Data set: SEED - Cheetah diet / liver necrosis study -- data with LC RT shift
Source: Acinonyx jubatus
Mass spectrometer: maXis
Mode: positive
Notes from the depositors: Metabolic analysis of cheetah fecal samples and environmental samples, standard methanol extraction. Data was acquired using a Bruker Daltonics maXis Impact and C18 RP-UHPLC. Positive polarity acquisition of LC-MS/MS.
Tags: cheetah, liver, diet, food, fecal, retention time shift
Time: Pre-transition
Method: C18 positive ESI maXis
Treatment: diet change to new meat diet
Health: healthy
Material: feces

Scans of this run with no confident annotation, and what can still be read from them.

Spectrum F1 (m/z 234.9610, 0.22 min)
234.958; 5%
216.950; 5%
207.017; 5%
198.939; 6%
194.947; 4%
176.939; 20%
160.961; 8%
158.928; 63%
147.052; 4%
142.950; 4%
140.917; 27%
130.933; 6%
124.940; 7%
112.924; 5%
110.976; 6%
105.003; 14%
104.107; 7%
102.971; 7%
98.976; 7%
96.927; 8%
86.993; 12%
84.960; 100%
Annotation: Likely inorganic or metal-containing ion. (p = 0.80)

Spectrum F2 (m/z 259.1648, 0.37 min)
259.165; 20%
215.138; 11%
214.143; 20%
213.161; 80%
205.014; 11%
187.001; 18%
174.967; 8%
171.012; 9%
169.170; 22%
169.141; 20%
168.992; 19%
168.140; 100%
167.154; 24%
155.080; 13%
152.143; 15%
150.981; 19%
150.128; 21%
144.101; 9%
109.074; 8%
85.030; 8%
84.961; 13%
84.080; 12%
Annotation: Tentative composition C12H23N2O4+. A better scan would help confirm this.

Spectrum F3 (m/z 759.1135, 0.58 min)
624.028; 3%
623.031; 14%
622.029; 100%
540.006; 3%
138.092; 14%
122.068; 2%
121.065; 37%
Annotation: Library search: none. No confident formula. By mass alone: 138.092 C8H12NO+, 121.065 C8H9O+.

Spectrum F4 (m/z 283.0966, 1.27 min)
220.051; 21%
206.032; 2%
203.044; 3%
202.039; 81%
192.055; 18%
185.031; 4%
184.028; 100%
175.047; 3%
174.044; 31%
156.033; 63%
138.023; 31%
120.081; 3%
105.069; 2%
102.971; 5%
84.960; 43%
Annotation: Reads as calcium adduct ion (CaC11H19N2O4+). (p = 0.78)

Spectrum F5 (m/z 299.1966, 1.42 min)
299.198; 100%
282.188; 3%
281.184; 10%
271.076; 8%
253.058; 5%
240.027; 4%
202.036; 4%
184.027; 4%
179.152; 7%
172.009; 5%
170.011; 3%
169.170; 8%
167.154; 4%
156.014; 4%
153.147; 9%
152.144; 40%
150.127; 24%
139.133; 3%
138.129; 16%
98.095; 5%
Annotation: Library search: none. No confident formula. By mass alone: 169.170 C10H21N2+, 152.144 C10H18N+.

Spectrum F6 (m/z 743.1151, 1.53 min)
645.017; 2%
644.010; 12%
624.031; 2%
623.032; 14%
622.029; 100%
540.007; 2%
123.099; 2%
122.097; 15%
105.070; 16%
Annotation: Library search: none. No confident formula. By mass alone: 122.097 C8H12N+, 105.070 C8H9+.

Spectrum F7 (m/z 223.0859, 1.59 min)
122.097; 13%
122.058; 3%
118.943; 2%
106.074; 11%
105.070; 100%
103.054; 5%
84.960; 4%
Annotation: Tentative composition C14H11N2O+.

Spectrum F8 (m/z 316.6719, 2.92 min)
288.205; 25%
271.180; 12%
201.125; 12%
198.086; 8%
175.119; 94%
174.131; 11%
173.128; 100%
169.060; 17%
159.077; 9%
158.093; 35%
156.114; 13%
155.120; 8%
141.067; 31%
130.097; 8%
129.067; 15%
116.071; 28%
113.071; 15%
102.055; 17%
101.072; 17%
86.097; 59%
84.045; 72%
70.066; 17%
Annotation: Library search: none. No confident formula. By mass alone: 116.071 C5H10NO2+, 113.071 C5H9N2O+, 102.055 C4H8NO2+, 101.072 C4H9N2O+, 86.097 C5H12N+, 84.045 C4H6NO+. Often a marker: 86.097 (leucine or isoleucine immonium), 84.045 (glutamate or glutamine fragment); isomers are possible.

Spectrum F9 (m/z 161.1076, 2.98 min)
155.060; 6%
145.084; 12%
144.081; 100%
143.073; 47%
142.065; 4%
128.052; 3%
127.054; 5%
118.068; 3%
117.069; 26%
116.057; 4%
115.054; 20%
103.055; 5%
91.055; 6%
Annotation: Likely Tryptamine, NCCc1c[nH]c2ccccc12 (C10H12N2, [M+H]+). (p = 0.83).
Annotated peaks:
144.081 C10H10N+
143.073 C10H9N+•
115.054 C9H7+
103.055 C8H7+
91.055 C7H7+
Structure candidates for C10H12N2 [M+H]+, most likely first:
0.83 Tryptamine, NCCc1c[nH]c2ccccc12
0.17 something else

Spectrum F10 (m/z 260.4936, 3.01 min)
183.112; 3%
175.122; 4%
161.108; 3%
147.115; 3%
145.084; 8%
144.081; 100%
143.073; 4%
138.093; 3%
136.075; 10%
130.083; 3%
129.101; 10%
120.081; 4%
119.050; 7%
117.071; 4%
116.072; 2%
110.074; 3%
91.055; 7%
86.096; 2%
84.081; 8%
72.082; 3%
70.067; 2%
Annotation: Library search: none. No confident formula.

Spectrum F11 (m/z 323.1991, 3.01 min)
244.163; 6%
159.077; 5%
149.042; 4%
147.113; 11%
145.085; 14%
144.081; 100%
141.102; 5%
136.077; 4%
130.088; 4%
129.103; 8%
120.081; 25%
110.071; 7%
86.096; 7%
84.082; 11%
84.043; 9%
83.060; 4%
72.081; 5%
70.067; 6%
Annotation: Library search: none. No confident formula. By mass alone: 147.113 C6H15N2O2+, 144.081 C10H10N+, 120.081 C8H10N+, 110.071 C5H8N3+, 86.096 C5H12N+, 72.081 C4H10N+. Often a marker: 120.081 (phenylalanine immonium); isomers are possible.

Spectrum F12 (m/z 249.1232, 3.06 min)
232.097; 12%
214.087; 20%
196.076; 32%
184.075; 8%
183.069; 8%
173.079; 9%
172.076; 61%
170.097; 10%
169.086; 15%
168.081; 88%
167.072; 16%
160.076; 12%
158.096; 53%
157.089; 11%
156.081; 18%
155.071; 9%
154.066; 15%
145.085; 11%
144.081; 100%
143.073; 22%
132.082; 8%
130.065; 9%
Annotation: Ion C13H17N2O3+, likely [M+H]+ of C13H16N2O3; structure open. (p = 0.82).
Annotated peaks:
232.097 C13H14NO3+
214.087 C13H12NO2+
196.076 C13H10NO+
172.076 C11H10NO+
170.097 C12H12N+
168.081 C12H10N+
160.076 C10H10NO+
158.096 C11H12N+
157.089 C11H11N+•
156.081 C11H10N+
155.071 C8H11O3+
154.066 C11H8N+
144.081 C10H10N+
143.073 C10H9N+•
132.082 C9H10N+
130.065 C9H8N+
Structure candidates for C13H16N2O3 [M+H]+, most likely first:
0.26 2-amino-3-[2-(2-hydroxyethyl)-1H-indol-3-yl]propanoic acid, NC(Cc1c(CCO)[nH]c2ccccc12)C(=O)O
0.06 NC(CC12COCC1Nc1ccccc12)C(=O)O
0.04 NC(CC12CCOC1Nc1ccccc12)C(=O)O
0.04 NC(CC12OCCC1Nc1ccccc12)C(=O)O
0.60 something else

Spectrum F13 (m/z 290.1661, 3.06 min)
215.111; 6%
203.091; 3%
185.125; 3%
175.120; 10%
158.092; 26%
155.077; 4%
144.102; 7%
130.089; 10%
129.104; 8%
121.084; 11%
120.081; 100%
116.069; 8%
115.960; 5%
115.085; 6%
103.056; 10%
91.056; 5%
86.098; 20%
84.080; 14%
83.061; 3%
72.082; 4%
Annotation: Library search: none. No confident formula. By mass alone: 120.081 C8H10N+. Often a marker: 120.081 (phenylalanine immonium); isomers are possible.

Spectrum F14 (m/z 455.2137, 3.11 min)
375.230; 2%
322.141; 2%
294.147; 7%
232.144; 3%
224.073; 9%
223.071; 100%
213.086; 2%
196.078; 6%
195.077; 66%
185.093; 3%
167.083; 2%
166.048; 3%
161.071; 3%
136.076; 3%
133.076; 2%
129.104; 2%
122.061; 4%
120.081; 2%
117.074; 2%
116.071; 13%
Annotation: Tentative composition C20H31N4O8+. This ion alone may not settle the call. (p = 0.67).
Annotated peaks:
223.071 C10H11N2O4+
195.077 C9H11N2O3+
116.071 C5H10NO2+

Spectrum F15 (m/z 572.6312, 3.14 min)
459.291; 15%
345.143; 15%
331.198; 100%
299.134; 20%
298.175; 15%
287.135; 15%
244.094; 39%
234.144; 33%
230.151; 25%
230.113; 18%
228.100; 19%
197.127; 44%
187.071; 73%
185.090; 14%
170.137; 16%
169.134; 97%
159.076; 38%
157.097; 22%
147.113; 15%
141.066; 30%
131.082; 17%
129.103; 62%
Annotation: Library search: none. No confident formula. By mass alone: 169.134 C9H17N2O+, 159.076 C6H11N2O3+, 157.097 C7H13N2O2+, 147.113 C6H15N2O2+, 141.066 C6H9N2O2+, 131.082 C5H11N2O2+, 129.103 C6H13N2O+.

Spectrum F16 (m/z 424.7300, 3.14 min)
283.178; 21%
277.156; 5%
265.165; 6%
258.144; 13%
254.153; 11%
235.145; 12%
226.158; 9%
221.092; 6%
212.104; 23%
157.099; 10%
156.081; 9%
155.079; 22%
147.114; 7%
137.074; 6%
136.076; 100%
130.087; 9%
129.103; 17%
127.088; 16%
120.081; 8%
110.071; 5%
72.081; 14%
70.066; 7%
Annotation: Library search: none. No confident formula. By mass alone: 147.114 C6H15N2O2+, 136.076 C8H10NO+, 130.087 C6H12NO2+, 129.103 C6H13N2O+, 120.081 C8H10N+, 72.081 C4H10N+, 70.066 C4H8N+. Often a marker: 136.076 (tyrosine immonium); isomers are possible.

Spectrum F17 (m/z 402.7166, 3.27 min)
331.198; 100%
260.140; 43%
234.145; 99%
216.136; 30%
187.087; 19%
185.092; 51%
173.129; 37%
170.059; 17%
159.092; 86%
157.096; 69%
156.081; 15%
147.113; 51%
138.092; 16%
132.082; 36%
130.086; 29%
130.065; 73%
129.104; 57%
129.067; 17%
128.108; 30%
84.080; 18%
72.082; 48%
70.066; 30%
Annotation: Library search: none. No confident formula. By mass alone: 173.129 C8H17N2O2+, 159.092 C10H11N2+, 156.081 C11H10N+, 147.113 C6H15N2O2+, 138.092 C8H12NO+, 130.086 C6H12NO2+, 130.065 C9H8N+, 128.108 C7H14NO+. Often a marker: 159.092 (tryptophan immonium), 130.065 (indole methylene); isomers are possible.

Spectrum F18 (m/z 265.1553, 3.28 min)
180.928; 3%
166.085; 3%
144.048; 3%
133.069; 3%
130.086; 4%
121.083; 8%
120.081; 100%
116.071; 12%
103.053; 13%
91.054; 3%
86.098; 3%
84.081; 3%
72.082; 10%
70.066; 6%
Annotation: [M+H]+ of C14H20N2O3; probably Phenylalanylvaline, CC(C)C(NC(=O)C(N)Cc1ccccc1)C(=O)O or a near isomer. (p = 0.76).
Annotated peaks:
120.081 C8H10N+
116.071 C5H10NO2+
70.066 C4H8N+
Structure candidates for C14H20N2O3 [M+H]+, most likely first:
0.76 Phenylalanylvaline, CC(C)C(NC(=O)C(N)Cc1ccccc1)C(=O)O
0.24 something else

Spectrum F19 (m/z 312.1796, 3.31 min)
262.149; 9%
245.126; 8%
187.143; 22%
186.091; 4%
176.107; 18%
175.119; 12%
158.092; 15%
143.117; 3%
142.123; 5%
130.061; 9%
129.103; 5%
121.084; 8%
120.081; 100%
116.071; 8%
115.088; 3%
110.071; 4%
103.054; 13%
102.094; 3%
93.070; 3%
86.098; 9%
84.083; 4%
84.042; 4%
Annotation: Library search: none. No confident formula. By mass alone: 120.081 C8H10N+, 116.071 C5H10NO2+, 103.054 C8H7+. Often a marker: 120.081 (phenylalanine immonium); isomers are possible.

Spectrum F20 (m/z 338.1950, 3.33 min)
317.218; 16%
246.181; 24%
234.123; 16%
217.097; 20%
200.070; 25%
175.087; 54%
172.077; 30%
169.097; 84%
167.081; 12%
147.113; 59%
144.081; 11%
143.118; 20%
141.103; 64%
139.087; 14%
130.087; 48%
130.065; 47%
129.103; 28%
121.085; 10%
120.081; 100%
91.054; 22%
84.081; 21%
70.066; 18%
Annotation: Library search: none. No confident formula. By mass alone: 147.113 C6H15N2O2+, 144.081 C10H10N+, 143.118 C7H15N2O+, 141.103 C7H13N2O+, 139.087 C7H11N2O+, 130.087 C6H12NO2+, 130.065 C9H8N+, 129.103 C6H13N2O+, 120.081 C8H10N+, 91.054 C7H7+, 84.081 C5H10N+. Often a marker: 130.065 (indole methylene), 120.081 (phenylalanine immonium), 91.054 (benzyl or tropylium); isomers are possible.

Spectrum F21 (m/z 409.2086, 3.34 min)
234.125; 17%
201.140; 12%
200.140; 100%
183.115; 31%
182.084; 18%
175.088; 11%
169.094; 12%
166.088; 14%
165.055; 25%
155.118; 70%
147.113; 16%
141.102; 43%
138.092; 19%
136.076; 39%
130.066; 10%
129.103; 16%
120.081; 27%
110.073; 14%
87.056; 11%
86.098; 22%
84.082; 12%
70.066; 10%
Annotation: [M+H]+ of C19H28N4O6; a weak lead is Asn-Leu-Tyr, CC(C)CC(NC(=O)C(N)CC(N)=O)C(=O)NC(Cc1ccc(O)cc1)C(=O)O or something close to it. (p = 0.52).
Annotated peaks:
234.125 C12H16N3O2+
201.140 C13H17N2+
200.140 C9H18N3O2+
182.084 C12H10N2+•
175.088 C10H11N2O+
165.055 C9H9O3+
155.118 C8H15N2O+
147.113 C6H15N2O2+
141.102 C7H13N2O+
138.092 C8H12NO+
136.076 C8H10NO+
130.066 C9H8N+
129.103 C6H13N2O+
120.081 C8H10N+
87.056 C3H7N2O+
70.066 C4H8N+
Structure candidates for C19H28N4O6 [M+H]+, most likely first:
0.42 Asn-Leu-Tyr, CC(C)CC(NC(=O)C(N)CC(N)=O)C(=O)NC(Cc1ccc(O)cc1)C(=O)O
0.10 Asn-Ile-Tyr, CCC(C)C(NC(=O)C(N)CC(N)=O)C(=O)NC(Cc1ccc(O)cc1)C(=O)O
0.48 something else

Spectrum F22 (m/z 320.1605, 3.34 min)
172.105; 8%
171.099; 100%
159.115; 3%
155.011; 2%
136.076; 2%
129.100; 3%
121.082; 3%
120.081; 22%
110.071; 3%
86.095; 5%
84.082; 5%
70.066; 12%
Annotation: Ion formula C16H22N3O4+; adduct and structure open. A better scan would help confirm this.
